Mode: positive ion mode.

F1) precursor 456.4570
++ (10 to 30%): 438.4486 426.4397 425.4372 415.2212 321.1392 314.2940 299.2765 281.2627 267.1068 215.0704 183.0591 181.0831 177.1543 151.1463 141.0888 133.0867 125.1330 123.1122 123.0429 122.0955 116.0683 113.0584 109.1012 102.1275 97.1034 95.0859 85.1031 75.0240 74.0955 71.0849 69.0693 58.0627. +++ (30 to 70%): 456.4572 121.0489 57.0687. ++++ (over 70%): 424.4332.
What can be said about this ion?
Neutral losses: H2O to 438.4486, CH4O to 424.4332. Low-mass fragments fit 125.1330 C9H17+, 109.1012 C8H13+, 102.1275 C6H16N+, 95.0859 C7H11+, 74.0955 C4H12N+, 71.0849 C5H11+, 69.0693 C5H9+, 57.0687 C4H9+. No formula scored well. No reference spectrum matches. RT = 17.3 min

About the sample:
Study organism: Homo sapiens
Acquired on: 6545 Q-TOF LC/MS
Preparation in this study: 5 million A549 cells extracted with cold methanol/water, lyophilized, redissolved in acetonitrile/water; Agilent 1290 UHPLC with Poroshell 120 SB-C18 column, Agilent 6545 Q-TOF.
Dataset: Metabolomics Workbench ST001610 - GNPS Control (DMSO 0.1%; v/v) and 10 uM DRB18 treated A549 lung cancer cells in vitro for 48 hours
